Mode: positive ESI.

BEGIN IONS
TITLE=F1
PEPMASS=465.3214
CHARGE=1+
85.065 53 C5H9O+
113.060 44 C6H9O2+
251.179 27 C19H23+
269.190 77
287.200 24 C19H27O2+
299.236 25 C21H31O+
411.289 33 C27H39O3+ loss of 3 H2O
429.298 26 C27H41O4+ loss of 2 H2O
447.309 63 C27H43O5+ loss of H2O
465.319 100 C27H45O6+ (precursor)
END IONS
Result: C27H45O6+; most likely C27H44O6 as [M+H]+. No structure assigned. Estimated probability 0.82. Retention time: 4.8 min.

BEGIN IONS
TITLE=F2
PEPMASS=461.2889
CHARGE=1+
85.063 25
113.058 21
283.169 17 C19H23O2+
311.200 16 C21H27O2+
389.247 15 C27H33O2+ loss of H8O4
407.257 57 C27H35O3+ loss of 3 H2O
425.267 100 C27H37O4+ loss of 2 H2O
426.271 17
443.278 49 C27H39O5+ loss of H2O
461.288 67 C27H41O6+ (precursor)
END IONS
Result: C27H41O6+; most likely C27H40O6 as [M+H]+. No structure assigned. Estimated probability 0.79. Retention time: 4.8 min.

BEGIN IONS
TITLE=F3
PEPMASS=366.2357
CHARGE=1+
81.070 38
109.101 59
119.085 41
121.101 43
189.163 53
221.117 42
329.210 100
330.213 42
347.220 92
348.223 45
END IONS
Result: C21H33O5+; most likely C21H32O5 as [M+H]+. No structure assigned. The selected precursor is its M+1 isotope peak. Estimated probability 0.84. Retention time: 4.9 min.

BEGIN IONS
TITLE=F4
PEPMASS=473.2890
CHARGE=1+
71.049 46 C4H7O+
81.070 41 C6H9+
95.085 46 C7H11+
107.085 34 C8H11+
109.101 40 C8H13+
121.101 39
123.117 34 C9H15+
437.269 37 C28H37O4+ loss of 2 H2O
455.282 52
473.289 100 C28H41O6+ (precursor)
END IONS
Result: Best ion formula, uncertain: C28H41O6+. Estimated probability 0.81. Retention time: 4.9 min.

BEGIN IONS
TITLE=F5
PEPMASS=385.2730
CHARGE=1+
95.085 20 C7H11+
107.085 19 C8H11+
135.117 19 C10H15+
147.117 16 C11H15+
205.047 23
231.137 18 C15H19O2+
245.151 21
349.252 23 C25H33O+ loss of 2 H2O
367.262 61 C25H35O2+ loss of H2O
385.273 100 C25H37O3+ (precursor)
END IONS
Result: Tentatively terpestacin, CC1=CCC2(C)C(=O)C(O)=C(C(C)CO)C2CC=C(C)C(O)CCC(C)=CCC1 (C25H38O4, [M+H-H2O]+). Estimated probability 0.58. Retention time: 4.9 min.
Chance of each structure: 0.58 terpestacin, CC1=CCC2(C)C(=O)C(O)=C(C(C)CO)C2CC=C(C)C(O)CCC(C)=CCC1 as [M+H-H2O]+; 0.03 C=C(C)C1CCC2(C)CCC3(C)CC4C(C(=O)C(O)C4C)C(C=O)=CCC3C12 as [M+H]+; 0.39 something else

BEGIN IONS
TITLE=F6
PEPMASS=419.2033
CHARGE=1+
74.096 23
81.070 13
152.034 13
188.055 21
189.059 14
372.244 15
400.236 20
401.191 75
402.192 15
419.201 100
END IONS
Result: C21H32NaO7+; most likely C21H32O7 as [M+Na]+. No structure assigned. Retention time: 4.9 min.

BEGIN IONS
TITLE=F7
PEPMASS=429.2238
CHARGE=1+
205.047 11 C9H10NaO4+
247.166 64 C14H24NaO2+
248.170 6
411.214 3 C23H32NaO5+ loss of H2O
411.288 3
429.224 100 C23H34NaO6+ (precursor)
END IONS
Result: C23H34NaO6+; most likely C23H34O6 as [M+Na]+. No structure assigned. Estimated probability 0.71. Retention time: 5.0 min.

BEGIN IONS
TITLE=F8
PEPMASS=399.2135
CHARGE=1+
170.045 4
173.132 3 C13H17+
188.055 4
193.047 6 C8H10NaO4+
229.194 3 C17H25+
245.151 70 C14H22NaO2+
246.154 6
399.213 100 C22H32NaO5+ (precursor)
END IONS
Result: C22H32NaO5+; most likely C22H32O5 as [M+Na]+. No structure assigned. Estimated probability 0.76. Retention time: 5.0 min.

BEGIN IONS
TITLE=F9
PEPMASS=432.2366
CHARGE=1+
74.060 45 C3H8NO+
120.065 61 C4H10NO3+
135.044 62 C8H7O2+
161.132 41 C12H17+
253.195 48 C19H25+
271.205 96 C19H27O+
285.184 47 C19H25O2+
414.229 92
415.207 80
432.238 100 C24H34NO6+ (precursor)
END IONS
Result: C24H34NO6+; most likely C24H33NO6 as [M+H]+. No structure assigned. This scan alone may not settle the call. Estimated probability 0.88. Retention time: 5.0 min.

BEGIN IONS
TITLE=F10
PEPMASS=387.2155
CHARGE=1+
95.049 6 C6H7O+
97.065 12 C6H9O+
107.085 6 C8H11+
123.044 7 C7H7O2+
145.101 14 C11H13+
187.148 13 C14H19+
247.167 19
309.184 7 C21H25O2+ loss of C2H6O3
327.195 24 C21H27O3+ loss of C2H4O2
387.214 100 C23H31O5+ (precursor)
END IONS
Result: Best ion formula, uncertain: C23H31O5+. This ion alone may not settle the call. Estimated probability 0.88. Retention time: 5.1 min.

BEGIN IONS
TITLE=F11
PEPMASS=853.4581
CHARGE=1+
394.198 14 C22H29NNaO4+
438.224 100 C24H33NNaO5+
439.227 16
END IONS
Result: Best ion formula, uncertain: C48H66N2NaO10+. This ion alone may not settle the call. Estimated probability 0.80. Retention time: 5.1 min.

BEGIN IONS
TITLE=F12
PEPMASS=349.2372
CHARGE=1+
81.070 13 C6H9+
109.101 15 C8H13+
113.060 100 C6H9O2+
114.063 11
123.044 13 C7H7O2+
221.117 13 C13H17O3+
313.215 9 C21H29O2+ loss of 2 H2O
330.213 14
331.225 13
349.237 32 C21H33O4+ (precursor)
END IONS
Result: C21H33O4+; most likely C21H32O4 as [M+H]+. No structure assigned. Estimated probability 0.81. Retention time: 5.1 min.

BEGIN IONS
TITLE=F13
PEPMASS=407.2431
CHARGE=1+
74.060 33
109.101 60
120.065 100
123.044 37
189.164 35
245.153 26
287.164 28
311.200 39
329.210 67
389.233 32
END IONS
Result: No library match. Formula: undetermined. Precursor loses H2O to 389.233. Low-mass fragments fit 123.044 C7H7O2+, 120.065 C4H10NO3+, 109.101 C8H13+, 74.060 C3H8NO+. Retention time: 5.3 min.

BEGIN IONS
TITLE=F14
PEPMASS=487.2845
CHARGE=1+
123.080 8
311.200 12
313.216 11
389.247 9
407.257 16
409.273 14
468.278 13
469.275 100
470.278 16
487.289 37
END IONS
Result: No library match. Candidate ion formulas, none certain: C29H40FO5+ (84% of fragment height). Precursor loses H2O to 469.275. Low-mass fragments fit 123.080 C8H11O+. Retention time: 5.3 min.

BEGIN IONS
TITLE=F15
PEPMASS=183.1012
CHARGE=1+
72.081 13
100.076 19
113.964 13
123.044 7 C7H7O2+ loss of C3H8O
125.060 11 C7H9O2+ loss of C3H6O
139.075 16 C8H11O2+ loss of C2H4O
141.054 100 C7H9O3+ loss of C3H6
165.091 9 C10H13O2+ loss of H2O
167.070 8 C9H11O3+ loss of CH4
183.101 53 C10H15O3+ (precursor)
END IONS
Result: C10H15O3+; most likely C10H14O3 as [M+H]+. No structure assigned. Estimated probability 0.87. Retention time: 5.3 min.

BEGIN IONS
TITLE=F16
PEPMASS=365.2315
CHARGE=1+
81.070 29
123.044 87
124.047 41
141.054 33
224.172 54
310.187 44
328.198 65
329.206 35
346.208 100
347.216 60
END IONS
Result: C21H33O5+; most likely C21H32O5 as [M+H]+. No structure assigned. Retention time: 5.4 min.

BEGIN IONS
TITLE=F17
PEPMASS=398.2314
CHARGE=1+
84.044 27 C4H6NO+
102.055 30 C4H8NO2+
152.034 41 C7H6NO3+
170.044 93 C7H8NO4+
173.132 50 C13H17+
188.055 100
201.163 31 C15H21+
229.195 48 C17H25+
370.237 28 C23H32NO3+ loss of CO
398.232 73 C24H32NO4+ (precursor)
END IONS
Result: C24H32NO4+; most likely C24H31NO4 as [M+H]+. No structure assigned. Estimated probability 0.91. Retention time: 5.4 min.
Chance of each structure for C24H31NO4 [M+H]+: 0.15 Altercrasin E, CC=CC1C=C2C=CC3CC(C)CCC3C2(C)C(=O)C12C(=O)NC(C(C)O)C2=O; 0.10 CC=CC=CC1C=CC2CC(C)C=CC2C1(C)C(O)=C1C(=O)NC(C(C)O)C1=O (in silico); 0.75 something else

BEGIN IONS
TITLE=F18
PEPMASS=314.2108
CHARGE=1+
135.044 60 C8H7O2+
197.132 25 C15H17+
213.163 48 C16H21+
251.179 36 C19H23+ loss of CH5NO2
253.195 32 C19H25+ loss of CH3NO2
269.189 60 C19H25O+ loss of CH3NO
271.205 45 C19H27O+ loss of HNCO
273.075 100
297.184 60 C20H25O2+ loss of NH3
314.211 63 C20H28NO2+ (precursor)
END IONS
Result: Best ion formula, uncertain: C20H28NO2+. Estimated probability 0.61. Retention time: 5.5 min.

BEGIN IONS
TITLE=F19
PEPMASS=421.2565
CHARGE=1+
95.049 34 C6H7O+
109.101 66 C8H13+
119.085 25 C9H11+
123.044 47 C7H7O2+
147.117 26 C11H15+
155.070 31 C8H11O3+
187.148 31 C14H19+
189.164 41 C14H21+
311.200 29 C21H27O2+
343.226 100 C22H31O3+ loss of C2H6O3
END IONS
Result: C24H37O6+; most likely C24H36O6 as [M+H]+. No structure assigned. Estimated probability 0.77. Retention time: 5.5 min.

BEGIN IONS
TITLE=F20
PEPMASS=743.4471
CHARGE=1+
177.052 9 C8H10NaO3+
229.156 37 C14H22NaO+
383.218 100 C22H32NaO4+
384.222 14
END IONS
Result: Best ion formula, uncertain: C44H64NaO8+. Estimated probability 0.81. Retention time: 5.6 min.

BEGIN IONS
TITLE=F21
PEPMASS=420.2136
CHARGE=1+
59.061 14
123.044 7 C7H7O2+
192.026 9 C7H7NNaO4+
329.210 6 C21H29O3+ loss of C3H2NNaO
357.206 9 C22H29O4+ loss of C2H2NNa
362.105 6
363.112 14
364.115 6
375.215 10 C23H30NNaO2+•
420.215 100 C24H31NNaO4+ (precursor)
END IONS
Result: Best ion formula, uncertain: C24H31NNaO4+. This scan alone may not settle the call. Estimated probability 0.71. Retention time: 5.6 min.

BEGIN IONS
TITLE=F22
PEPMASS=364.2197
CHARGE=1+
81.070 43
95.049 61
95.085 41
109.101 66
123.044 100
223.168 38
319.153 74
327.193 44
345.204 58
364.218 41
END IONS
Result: C21H31O5+; most likely C21H30O5 as [M+H]+. No structure assigned. The selected precursor is its M+1 isotope peak. Estimated probability 0.73. Retention time: 5.6 min.

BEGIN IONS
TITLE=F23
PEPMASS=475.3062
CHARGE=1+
81.070 56 C6H9+
83.085 48 C6H11+
95.086 53 C7H11+
109.101 45 C8H13+
123.117 61 C9H15+
294.279 73
397.197 100
415.208 66
439.285 47
475.306 64 C28H43O6+ (precursor)
END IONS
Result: Best ion formula, uncertain: C28H43O6+. This scan alone may not settle the call. Estimated probability 0.71. Retention time: 5.6 min.

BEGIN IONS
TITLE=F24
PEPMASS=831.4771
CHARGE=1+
119.085 11 C9H11+
210.112 36 C11H16NO3+
237.163 11 C18H21+
336.195 12 C22H26NO2+
354.206 13 C22H28NO3+
370.237 38 C23H32NO3+
380.221 33 C24H30NO3+
398.232 100 C24H32NO4+
399.235 14
418.198 30 C23H30O7+•
END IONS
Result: Best ion formula, uncertain: C48H67N2O10+. Estimated probability 0.60. Retention time: 5.7 min.

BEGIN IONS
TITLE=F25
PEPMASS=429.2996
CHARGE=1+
85.065 22 C5H9O+
113.060 18 C6H9O2+
161.132 47 C12H17+
214.107 53
269.190 51 C19H25O+
273.182 36
393.278 20 C27H37O2+ loss of 2 H2O
411.288 100 C27H39O3+ loss of H2O
412.286 60
429.299 63 C27H41O4+ (precursor)
END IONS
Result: C27H41O4+; most likely C27H40O4 as [M+H]+. No structure assigned. Estimated probability 0.76. Retention time: 5.8 min.

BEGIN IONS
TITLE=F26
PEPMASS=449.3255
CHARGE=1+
85.065 57 C5H9O+
113.060 57 C6H9O2+
253.195 69
269.190 31
271.205 66 C19H27O+
395.293 32 C27H39O2+ loss of 3 H2O
412.291 48
413.302 51
431.313 69
449.324 100 C27H45O5+ (precursor)
END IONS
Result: Best ion formula, uncertain: C27H45O5+. Estimated probability 0.59. Retention time: 5.8 min.

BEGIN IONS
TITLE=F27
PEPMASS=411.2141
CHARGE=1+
85.065 47 C5H9O+
113.060 29 C6H9O2+
159.117 16 C12H15+
205.047 64 C9H10NaO4+
229.156 27 C14H22NaO+
251.179 44 C19H23+
269.190 95 C19H25O+
371.218 17
393.278 20
411.213 100 C23H32NaO5+ (precursor)
END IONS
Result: C23H32NaO5+; most likely C23H32O5 as [M+Na]+. No structure assigned. Estimated probability 0.88. Retention time: 5.9 min.

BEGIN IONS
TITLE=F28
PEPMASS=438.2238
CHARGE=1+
69.070 2 C5H9+
142.047 4 C4H9NNaO3+
161.132 2 C12H17+
210.112 6 C11H16NO3+
283.170 1
337.177 3 C20H26NaO3+
370.237 6 C23H32NO3+ loss of CHNaO2
394.197 2 C22H29NNaO4+ loss of C2H4O
398.231 2 C24H32NO4+ loss of HNaO
438.226 100 C24H33NNaO5+ (precursor)
END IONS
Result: Best ion formula, uncertain: C24H33NNaO5+. Estimated probability 0.63. Retention time: 5.9 min.

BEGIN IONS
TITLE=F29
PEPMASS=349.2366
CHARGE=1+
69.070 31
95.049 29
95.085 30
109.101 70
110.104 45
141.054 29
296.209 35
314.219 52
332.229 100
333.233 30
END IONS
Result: C21H33O4+; most likely C21H32O4 as [M+H]+. No structure assigned. Much of the strong signal is not assigned to this ion. Retention time: 6.0 min.

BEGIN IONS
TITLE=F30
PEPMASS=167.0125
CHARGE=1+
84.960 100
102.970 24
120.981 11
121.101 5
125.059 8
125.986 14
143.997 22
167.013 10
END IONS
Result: Reads as inorganic or metal-containing ion. Estimated probability 0.80. Retention time: 6.0 min.

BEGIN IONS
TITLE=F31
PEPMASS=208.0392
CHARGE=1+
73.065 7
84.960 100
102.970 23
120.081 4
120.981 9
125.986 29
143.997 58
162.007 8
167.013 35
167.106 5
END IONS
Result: Likely calcium adduct ion: CaC7H10N3O2+. This scan alone may not settle the call. Estimated probability 0.79. Retention time: 6.0 min.

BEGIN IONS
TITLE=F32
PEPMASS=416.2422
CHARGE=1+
74.060 48 C3H8NO+
102.055 63 C4H8NO2+
119.085 86 C9H11+
120.065 95 C4H10NO3+
251.179 49 C19H23+
269.190 54 C19H25O+
271.205 58 C19H27O+
297.184 70 C20H25O2+
398.230 100
416.242 70 C24H34NO5+ (precursor)
END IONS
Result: C24H34NO5+; most likely C24H33NO5 as [M+H]+. No structure assigned. Estimated probability 0.79. Retention time: 6.1 min.

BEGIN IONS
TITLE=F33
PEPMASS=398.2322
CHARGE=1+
152.034 41 C7H6NO3+
161.132 33 C12H17+
170.044 38 C7H8NO4+
173.132 39 C13H17+
188.055 78
210.112 39 C11H16NO3+
229.195 80 C17H25+
253.195 78 C19H25+
370.237 46 C23H32NO3+ loss of CO
398.232 100 C24H32NO4+ (precursor)
END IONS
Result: C24H32NO4+; most likely C24H31NO4 as [M+H]+. No structure assigned. Estimated probability 0.88. Retention time: 6.2 min.
Chance of each structure for C24H31NO4 [M+H]+: 0.15 Altercrasin E, CC=CC1C=C2C=CC3CC(C)CCC3C2(C)C(=O)C12C(=O)NC(C(C)O)C2=O; 0.10 CC=CC=CC1C=CC2CC(C)C=CC2C1(C)C(O)=C1C(=O)NC(C(C)O)C1=O (in silico); 0.75 something else

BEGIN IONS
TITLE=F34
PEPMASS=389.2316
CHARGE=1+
107.085 35 C8H11+
109.101 81 C8H13+
119.085 31 C9H11+
123.044 35 C7H7O2+
141.054 40 C7H9O3+
147.117 44 C11H15+
189.163 48 C14H21+
221.117 42 C13H17O3+
311.200 42 C21H27O2+ loss of C2H6O3
329.210 100 C21H29O3+ loss of C2H4O2
END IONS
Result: C23H33O5+; most likely C23H32O5 as [M+H]+. No structure assigned. Estimated probability 0.88. Retention time: 6.2 min.
Chance of each structure for C23H32O5 [M+H]+: 0.11 Tricycloalternarene b, CC(=O)OCC(C)=CCCC(C)C1=CCC2(C)OC3=C(CC12)C(=O)C(O)CC3; 0.04 CC(=O)OC(C)(C)C=CCC(C)C1=CCC2(C)OC3=C(CC12)C(=O)C(O)CC3 (in silico); 0.04 CC(=O)OCC(C)=CCCC(C)C1=CCC2(C)OC3=C(CC12)C(=O)CCC3O (in silico); 0.81 something else

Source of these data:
Sample origin: Alternaria
Instrument: Q Exactive
Preparation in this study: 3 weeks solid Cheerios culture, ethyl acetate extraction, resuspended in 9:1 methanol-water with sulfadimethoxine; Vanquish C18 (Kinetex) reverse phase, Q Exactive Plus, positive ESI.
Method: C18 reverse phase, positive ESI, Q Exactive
Time: 3 weeks
Material: fungal culture extract
Extract: ethyl acetate
Data set: Chemical and Genetic Fungal Diversity
Repository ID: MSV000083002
